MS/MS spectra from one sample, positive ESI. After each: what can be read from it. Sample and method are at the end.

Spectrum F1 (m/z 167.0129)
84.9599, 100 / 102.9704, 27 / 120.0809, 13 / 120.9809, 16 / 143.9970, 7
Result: Reads as calcium adduct ion (CaC5H7N2O2+). (p = 0.86). tR 5.7 min.

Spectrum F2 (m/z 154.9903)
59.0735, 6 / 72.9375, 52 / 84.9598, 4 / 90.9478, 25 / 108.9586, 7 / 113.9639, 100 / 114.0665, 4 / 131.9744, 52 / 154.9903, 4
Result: Reads as inorganic or metal-containing ion. (p = 0.80). tR 5.7 min.

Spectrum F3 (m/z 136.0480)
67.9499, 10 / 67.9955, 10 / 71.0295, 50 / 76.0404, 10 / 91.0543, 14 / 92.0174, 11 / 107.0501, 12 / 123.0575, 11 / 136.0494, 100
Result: Tentative composition C4H7N3NaO+. Another ion of the same compound would help confirm this. tR 5.7 min.

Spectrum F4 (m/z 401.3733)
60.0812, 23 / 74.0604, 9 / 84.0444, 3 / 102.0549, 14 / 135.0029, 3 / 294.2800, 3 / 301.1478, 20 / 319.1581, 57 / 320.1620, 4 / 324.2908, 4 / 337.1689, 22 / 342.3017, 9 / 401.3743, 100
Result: Tentative composition C23H49N2O3+. This scan alone may not settle the call. tR 5.8 min.

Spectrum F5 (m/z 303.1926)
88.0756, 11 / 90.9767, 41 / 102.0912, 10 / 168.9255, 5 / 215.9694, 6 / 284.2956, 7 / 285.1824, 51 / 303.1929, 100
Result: Tentative composition C17H28NaO3+. This scan alone may not settle the call. tR 5.8 min.

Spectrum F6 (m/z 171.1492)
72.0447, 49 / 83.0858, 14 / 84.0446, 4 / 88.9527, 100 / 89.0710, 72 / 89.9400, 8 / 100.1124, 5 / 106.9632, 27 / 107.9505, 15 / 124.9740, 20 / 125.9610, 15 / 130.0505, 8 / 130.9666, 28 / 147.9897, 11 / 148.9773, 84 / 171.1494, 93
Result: C9H19N2O+; most likely C9H18N2O as [M+H]+. No structure assigned. Some main peaks are unassigned, so the spectrum may be mixed. tR 5.8 min.

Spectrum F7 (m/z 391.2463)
71.0859, 14 (C5H11+) / 90.9768, 15 / 149.0235, 100 (C8H5O3+) / 167.0344, 12 (C8H7O4+) / 391.2470, 51 (C21H36NaO5+ (precursor))
Result: Tentative composition C21H36NaO5+. Another ion of the same compound would help confirm this. (p = 0.76). tR 5.8 min.

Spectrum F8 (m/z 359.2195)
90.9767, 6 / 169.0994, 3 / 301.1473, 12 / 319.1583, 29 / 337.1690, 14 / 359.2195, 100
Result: Ion formula C20H32NaO4+; adduct and structure open. Another ion of the same compound would help confirm this. tR 5.9 min.
